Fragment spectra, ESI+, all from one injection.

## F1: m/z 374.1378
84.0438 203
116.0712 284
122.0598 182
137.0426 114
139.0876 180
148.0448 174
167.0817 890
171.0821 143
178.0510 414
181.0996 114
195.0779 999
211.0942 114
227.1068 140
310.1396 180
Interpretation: Fragments with one fitting formula: 167.0817 C8H11N2O2+, 116.0712 C5H10NO2+, 84.0438 C4H6NO+. Elutes at 1.0 min.

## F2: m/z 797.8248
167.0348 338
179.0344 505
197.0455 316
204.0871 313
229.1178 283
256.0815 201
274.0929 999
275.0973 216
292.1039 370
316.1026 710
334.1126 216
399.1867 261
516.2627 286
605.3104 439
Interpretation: No confident match or formula. Elutes at 1.6 min.

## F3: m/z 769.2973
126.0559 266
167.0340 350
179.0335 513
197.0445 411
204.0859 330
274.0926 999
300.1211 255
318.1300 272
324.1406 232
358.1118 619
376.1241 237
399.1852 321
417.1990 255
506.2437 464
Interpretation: Fragments with one fitting formula: 126.0559 C6H8NO2+. Elutes at 1.6 min.

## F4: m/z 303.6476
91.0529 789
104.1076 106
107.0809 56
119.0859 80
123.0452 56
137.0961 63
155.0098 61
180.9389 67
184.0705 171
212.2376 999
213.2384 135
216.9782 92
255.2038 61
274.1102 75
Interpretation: No confident match or formula. Elutes at 3.4 min.

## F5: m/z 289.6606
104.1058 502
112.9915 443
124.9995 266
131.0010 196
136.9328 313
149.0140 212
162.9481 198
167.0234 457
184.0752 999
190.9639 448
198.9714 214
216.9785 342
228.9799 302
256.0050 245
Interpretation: Not annotated. Elutes at 3.8 min.

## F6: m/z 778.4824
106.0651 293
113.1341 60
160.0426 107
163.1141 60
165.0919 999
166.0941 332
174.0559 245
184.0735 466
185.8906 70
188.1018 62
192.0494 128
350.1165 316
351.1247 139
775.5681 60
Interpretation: Fragments with one fitting formula: 165.0919 C10H13O2+, 106.0651 C7H8N+. Elutes at 6.4 min.

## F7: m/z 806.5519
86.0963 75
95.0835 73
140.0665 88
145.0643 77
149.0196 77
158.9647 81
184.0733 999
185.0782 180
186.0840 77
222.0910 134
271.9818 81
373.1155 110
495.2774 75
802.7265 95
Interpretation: Tentative composition C42H81NO11P+. Elutes at 6.4 min.
Fragment ions: 86.0963 C5H12N+; 145.0643 C10H9O+; 184.0733 C5H15NO4P+; 222.0910 C15H12NO+

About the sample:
Organism or sample type: Mus musculus
Mass spectrometer: impact
Study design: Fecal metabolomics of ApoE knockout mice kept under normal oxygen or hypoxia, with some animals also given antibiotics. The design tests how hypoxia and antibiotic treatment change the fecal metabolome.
Material: feces
Genotype: ApoE knockout
Title: ApoE-Knockout Mice Hypoxia Antibiotics
